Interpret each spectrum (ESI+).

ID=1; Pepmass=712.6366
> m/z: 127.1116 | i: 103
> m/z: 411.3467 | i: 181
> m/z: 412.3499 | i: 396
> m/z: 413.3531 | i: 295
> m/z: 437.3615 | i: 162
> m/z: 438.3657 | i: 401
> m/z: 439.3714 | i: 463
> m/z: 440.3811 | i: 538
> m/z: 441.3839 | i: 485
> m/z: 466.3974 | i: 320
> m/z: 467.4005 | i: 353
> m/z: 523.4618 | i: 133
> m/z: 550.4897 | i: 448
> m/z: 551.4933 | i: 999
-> Ion formula probably C43H84NO6+. The selected precursor is its M+2 isotope peak. Observed at 65.4 min.

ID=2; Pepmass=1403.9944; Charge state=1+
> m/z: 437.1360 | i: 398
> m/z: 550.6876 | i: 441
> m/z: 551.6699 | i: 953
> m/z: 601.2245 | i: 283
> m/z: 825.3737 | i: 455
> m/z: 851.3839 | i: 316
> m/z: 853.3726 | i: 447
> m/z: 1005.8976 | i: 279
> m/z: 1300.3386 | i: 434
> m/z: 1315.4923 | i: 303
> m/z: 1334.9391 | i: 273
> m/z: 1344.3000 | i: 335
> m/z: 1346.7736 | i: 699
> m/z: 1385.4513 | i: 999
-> Ion formula probably C75H146NaO17P2+. Some main peaks are unassigned, so the spectrum may be mixed. Observed at 65.6 min.

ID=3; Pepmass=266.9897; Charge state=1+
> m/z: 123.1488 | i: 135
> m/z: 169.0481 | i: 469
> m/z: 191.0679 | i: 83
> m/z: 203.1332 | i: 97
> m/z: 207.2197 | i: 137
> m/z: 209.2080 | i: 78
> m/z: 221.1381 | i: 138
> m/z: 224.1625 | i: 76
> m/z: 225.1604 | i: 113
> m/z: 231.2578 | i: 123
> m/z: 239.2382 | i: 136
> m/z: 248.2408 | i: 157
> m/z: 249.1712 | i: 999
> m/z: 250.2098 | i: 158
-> Likely inorganic or metal-containing ion. A better scan would help confirm this. Observed at 65.8 min.

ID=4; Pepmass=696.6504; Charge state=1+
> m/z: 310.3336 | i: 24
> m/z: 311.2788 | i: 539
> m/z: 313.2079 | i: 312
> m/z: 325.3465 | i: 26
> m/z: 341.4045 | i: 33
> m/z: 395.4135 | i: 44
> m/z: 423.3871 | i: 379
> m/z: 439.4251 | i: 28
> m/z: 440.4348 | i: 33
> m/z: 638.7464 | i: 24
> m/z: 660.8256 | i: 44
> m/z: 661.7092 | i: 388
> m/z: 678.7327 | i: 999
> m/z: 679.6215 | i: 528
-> Precursor loses NH3 to 679.6215. Ion formula probably C43H86NO5+. Observed at 65.8 min.

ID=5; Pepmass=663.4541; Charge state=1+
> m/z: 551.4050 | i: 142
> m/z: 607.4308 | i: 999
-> The ion is C42H64O4P+. A better scan would help confirm this. Observed at 65.8 min.

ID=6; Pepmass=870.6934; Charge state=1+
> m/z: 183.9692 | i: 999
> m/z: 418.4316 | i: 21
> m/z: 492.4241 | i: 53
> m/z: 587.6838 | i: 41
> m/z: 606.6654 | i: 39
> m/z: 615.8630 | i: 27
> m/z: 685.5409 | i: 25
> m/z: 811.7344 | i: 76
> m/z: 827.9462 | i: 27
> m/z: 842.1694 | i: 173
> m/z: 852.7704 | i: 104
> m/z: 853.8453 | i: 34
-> Ion formula probably C50H97NO8P+. A better scan would help confirm this. Some main peaks are unassigned, so the spectrum may be mixed. Observed at 65.9 min.

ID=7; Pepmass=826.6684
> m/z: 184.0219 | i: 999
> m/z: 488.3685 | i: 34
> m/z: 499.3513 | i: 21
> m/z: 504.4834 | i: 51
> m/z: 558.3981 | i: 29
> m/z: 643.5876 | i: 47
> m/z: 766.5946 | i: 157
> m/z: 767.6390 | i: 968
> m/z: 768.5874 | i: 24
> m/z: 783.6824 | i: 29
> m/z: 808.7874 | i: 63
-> Ion formula probably C48H93NO7P+. Some main peaks are unassigned, so the spectrum may be mixed. Observed at 66.0 min.

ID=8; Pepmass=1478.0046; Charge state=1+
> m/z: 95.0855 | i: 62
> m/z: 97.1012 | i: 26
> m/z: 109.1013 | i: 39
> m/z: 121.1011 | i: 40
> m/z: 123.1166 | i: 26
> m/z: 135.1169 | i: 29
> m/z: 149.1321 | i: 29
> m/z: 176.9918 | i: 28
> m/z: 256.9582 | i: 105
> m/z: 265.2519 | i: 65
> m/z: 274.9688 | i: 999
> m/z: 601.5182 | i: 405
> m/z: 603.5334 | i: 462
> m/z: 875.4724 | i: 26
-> Assigned ions: 274.9688 C3H10NaO9P2+, 256.9582 C3H8NaO8P2+. Tentatively the lipid CL 72:5 (C81H148O17P2, [M+Na]+). Observed at 66.0 min.

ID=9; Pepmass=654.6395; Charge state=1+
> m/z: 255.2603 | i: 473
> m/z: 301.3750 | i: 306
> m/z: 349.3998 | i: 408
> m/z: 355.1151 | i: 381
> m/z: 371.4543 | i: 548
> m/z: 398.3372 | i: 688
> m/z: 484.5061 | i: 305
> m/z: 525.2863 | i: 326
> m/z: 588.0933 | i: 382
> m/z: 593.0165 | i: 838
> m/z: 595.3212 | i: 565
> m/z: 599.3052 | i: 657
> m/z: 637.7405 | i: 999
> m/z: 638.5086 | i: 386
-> Ion formula probably C41H84NO4+. Observed at 66.0 min.

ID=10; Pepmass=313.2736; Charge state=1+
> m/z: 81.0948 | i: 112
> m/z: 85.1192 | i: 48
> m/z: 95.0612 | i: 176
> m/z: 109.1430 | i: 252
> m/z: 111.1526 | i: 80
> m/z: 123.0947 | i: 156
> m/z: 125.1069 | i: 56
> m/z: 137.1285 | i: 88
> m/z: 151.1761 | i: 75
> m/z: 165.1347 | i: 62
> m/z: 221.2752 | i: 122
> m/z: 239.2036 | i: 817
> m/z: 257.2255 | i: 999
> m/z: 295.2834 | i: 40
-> Ion formula probably C19H37O3+. Observed at 66.0 min.

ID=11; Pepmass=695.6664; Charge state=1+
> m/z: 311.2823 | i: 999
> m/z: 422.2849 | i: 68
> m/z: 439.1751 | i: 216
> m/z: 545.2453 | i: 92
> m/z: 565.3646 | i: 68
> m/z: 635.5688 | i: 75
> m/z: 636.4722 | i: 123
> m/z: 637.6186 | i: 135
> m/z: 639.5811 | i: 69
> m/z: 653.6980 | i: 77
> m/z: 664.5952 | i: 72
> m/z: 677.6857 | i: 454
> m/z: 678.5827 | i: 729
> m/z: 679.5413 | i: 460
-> Ion formula probably C43H87N2O4+. This ion alone may not settle the call. Observed at 66.1 min.

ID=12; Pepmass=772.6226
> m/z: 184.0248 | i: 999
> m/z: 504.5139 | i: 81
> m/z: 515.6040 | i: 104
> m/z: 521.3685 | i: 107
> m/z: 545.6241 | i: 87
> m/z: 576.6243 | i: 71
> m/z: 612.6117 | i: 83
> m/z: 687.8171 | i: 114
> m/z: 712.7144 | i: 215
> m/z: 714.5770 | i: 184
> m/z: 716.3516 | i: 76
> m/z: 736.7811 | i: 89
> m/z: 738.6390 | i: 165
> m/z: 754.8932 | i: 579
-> Assigned ions: 714.5770 C41H81NO6P+, 504.5139 C34H66NO+. Ion formula probably C44H87NO7P+. Observed at 66.3 min.

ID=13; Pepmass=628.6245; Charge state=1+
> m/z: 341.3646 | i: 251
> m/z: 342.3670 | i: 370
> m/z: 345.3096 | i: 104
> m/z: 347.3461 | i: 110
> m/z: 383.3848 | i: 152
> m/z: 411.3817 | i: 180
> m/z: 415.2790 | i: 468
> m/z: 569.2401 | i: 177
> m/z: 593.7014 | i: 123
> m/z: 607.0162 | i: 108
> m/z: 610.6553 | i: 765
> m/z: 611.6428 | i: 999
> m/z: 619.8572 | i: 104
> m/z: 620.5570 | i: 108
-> Ion formula probably C39H82NO4+. A better scan would help confirm this. Observed at 66.3 min.

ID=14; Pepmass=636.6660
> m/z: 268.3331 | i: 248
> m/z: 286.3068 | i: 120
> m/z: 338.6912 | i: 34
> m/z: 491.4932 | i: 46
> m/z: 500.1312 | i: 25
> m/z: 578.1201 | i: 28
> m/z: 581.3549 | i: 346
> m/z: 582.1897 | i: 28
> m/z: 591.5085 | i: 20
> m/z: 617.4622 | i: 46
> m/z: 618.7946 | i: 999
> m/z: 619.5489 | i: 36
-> The ion is C42H86NO2+. A better scan would help confirm this. Some main peaks are unassigned, so the spectrum may be mixed. Observed at 66.3 min.

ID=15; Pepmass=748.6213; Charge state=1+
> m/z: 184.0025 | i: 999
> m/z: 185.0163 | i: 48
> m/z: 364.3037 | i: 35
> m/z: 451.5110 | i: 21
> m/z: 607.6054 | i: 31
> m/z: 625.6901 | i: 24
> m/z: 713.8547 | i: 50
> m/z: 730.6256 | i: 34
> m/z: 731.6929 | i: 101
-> Ion formula probably C42H87NO7P+. Observed at 66.3 min.

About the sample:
Sample origin: Homo sapiens
Acquired on: LTQ Orbitrap Velos
Preparation in this study: MPLEx chloroform/methanol extraction of cell monolayers; lipid (organic) phase analysed by LC-MS/MS on an LTQ Orbitrap Velos, positive mode, C18 (HSST3) column.
Extract: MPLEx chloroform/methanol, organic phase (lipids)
Treatment: mock infection
Time: 12 h
Strain: Calu-3
Method: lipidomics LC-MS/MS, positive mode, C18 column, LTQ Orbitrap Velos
Material: cultured lung cells, lipid extract
Dataset: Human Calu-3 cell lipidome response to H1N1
Tags: omics, lipidomics, H7N9
